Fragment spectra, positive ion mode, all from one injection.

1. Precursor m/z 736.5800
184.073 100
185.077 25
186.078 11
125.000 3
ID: A weak lead: PC O-32:0;O, C40H82NO8P, [M+H]+. Observed at 3357 s.
Assigned peaks: 184.073 C5H15NO4P+

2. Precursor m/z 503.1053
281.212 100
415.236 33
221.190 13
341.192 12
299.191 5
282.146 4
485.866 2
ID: Reads as siloxane background ion. This scan alone may not settle the call. Observed at 3373 s.

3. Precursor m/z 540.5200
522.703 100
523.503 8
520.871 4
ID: Reads as inorganic or metal-containing ion. Observed at 3401 s.

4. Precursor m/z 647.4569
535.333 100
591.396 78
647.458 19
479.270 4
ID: [M+H]+ of C42H63O3P, probably Irgafos 168, CC(C)(C)c1ccc(OP(Oc2ccc(C(C)(C)C)cc2C(C)(C)C)Oc2ccc(C(C)(C)C)cc2C(C)(C)C)c(C(C)(C)C)c1. Observed at 3421 s.
Chance of each structure for C42H63O3P [M+H]+: Irgafos 168, CC(C)(C)c1ccc(OP(Oc2ccc(C(C)(C)C)cc2C(C)(C)C)Oc2ccc(C(C)(C)C)cc2C(C)(C)C)c(C(C)(C)C)c1, p=83%; not listed, p=17%
Assigned peaks: 479.270 C30H40O3P+; 535.333 C34H48O3P+; 591.396 C38H56O3P+; 647.458 C42H64O3P+ precursor

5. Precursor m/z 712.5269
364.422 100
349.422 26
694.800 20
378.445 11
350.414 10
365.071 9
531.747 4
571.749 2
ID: Tentative composition C40H75NO7P+. Some main peaks are unassigned, so the spectrum may be mixed. Observed at 3411 s.

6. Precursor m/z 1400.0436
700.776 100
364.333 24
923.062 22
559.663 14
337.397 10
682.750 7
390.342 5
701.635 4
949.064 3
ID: The ion is C78H149N2O14P2+. Another ion of the same compound would help confirm this. Some main peaks are unassigned, so the spectrum may be mixed. Observed at 3395 s.

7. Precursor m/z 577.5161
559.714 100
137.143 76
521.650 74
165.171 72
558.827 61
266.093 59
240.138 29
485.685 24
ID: The ion is C37H69O4+. This scan alone may not settle the call. Observed at 3396 s.

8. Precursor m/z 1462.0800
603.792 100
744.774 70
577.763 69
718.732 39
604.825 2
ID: Tentative composition C78H156N2NaO16P2+. Another ion of the same compound would help confirm this. Some main peaks are unassigned, so the spectrum may be mixed. Observed at 3418 s.

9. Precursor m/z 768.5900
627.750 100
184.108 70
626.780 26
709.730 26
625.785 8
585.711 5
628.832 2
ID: Tentative composition C44H83NO7P+. This scan alone may not settle the call. Some main peaks are unassigned, so the spectrum may be mixed. Observed at 3316 s.

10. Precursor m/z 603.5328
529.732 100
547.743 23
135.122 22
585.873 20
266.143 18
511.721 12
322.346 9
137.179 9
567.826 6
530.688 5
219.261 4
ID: Tentative composition C39H71O4+. Observed at 3416 s.

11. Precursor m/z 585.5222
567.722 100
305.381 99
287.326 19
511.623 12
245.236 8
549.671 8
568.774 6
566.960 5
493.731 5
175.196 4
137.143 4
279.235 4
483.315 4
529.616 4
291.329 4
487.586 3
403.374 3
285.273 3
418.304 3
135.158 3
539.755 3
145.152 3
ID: Tentative composition C39H69O3+. Another ion of the same compound would help confirm this. Some main peaks are unassigned, so the spectrum may be mixed. Observed at 3414 s.

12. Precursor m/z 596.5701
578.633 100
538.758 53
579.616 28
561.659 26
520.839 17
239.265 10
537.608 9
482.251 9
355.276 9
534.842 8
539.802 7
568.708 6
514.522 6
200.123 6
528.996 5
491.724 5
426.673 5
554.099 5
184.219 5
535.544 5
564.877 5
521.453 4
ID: Reads as inorganic or metal-containing ion. Observed at 3404 s.

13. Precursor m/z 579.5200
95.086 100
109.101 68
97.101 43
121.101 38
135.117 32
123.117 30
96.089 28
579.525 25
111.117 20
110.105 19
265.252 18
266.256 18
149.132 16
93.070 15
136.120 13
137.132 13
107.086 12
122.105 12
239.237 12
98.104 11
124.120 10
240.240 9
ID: By mass alone: 149.132 C11H17+, 137.132 C10H17+, 135.117 C10H15+, 123.117 C9H15+, 121.101 C9H13+, 111.117 C8H15+, 109.101 C8H13+, 107.086 C8H11+, 97.101 C7H13+, 95.086 C7H11+, 93.070 C7H9+. Formula: undetermined. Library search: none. Observed at 3413 s.

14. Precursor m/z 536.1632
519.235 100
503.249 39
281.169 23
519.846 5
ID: Reads as siloxane background ion. This scan alone may not settle the call. Observed at 3367 s.

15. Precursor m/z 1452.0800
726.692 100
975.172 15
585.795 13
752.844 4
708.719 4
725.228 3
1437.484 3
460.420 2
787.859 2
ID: Tentative composition C82H153N2O14P2+. Another ion of the same compound would help confirm this. Some main peaks are unassigned, so the spectrum may be mixed. Observed at 3414 s.

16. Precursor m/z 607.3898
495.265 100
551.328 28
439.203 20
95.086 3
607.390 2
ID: Likely formula C38H55O4P ([M+H]+, ion C38H56O4P+). Observed at 3363 s.
Chance of each structure for C38H55O4P [M+H]+: CC(C)(C)c1ccc(OP(=O)(Oc2ccc(C(C)(C)C)cc2C(C)(C)C)Oc2ccc(C(C)(C)C)cc2C(C)(C)C)cc1 (in silico), p=16%; (2-tert-butylphenyl) bis(2,4-ditert-butylphenyl) phosphate, CC(C)(C)c1ccc(OP(=O)(Oc2ccccc2C(C)(C)C)Oc2ccc(C(C)(C)C)cc2C(C)(C)C)c(C(C)(C)C)c1, p=4%; not listed, p=80%
Assigned peaks: 439.203 C26H32O4P+; 495.265 C30H40O4P+; 551.328 C34H48O4P+; 607.390 C38H56O4P+ precursor

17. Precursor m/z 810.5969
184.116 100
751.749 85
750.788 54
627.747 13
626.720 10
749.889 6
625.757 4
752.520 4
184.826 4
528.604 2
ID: Tentative composition C46H85NO8P+. Some main peaks are unassigned, so the spectrum may be mixed. Observed at 3414 s.

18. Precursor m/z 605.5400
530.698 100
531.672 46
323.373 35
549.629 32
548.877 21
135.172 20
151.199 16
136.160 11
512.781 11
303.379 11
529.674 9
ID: Reads as inorganic or metal-containing ion. Observed at 3422 s.

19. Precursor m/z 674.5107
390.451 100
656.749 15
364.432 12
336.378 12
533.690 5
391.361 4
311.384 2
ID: Tentative composition C37H73NO7P+. Observed at 3327 s.

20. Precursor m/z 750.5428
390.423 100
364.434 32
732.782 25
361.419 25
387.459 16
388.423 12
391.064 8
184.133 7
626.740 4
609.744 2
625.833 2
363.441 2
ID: The ion is C43H77NO7P+. This scan alone may not settle the call. Some main peaks are unassigned, so the spectrum may be mixed. Observed at 3384 s.

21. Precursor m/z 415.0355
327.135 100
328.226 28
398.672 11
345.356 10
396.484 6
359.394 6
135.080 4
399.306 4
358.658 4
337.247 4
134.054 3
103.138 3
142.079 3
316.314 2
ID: Reads as inorganic or metal-containing ion. This scan alone may not settle the call. Observed at 3374 s.

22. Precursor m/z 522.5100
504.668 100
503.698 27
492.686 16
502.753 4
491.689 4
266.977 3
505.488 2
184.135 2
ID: Reads as inorganic or metal-containing ion. Observed at 3399 s.

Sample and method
Sample origin: Homo sapiens
Instrument: LTQ Orbitrap Velos
Method: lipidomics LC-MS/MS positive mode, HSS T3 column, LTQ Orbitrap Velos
Treatment: mock infection
Material: primary human airway epithelial cells
Time: 0 h
Project: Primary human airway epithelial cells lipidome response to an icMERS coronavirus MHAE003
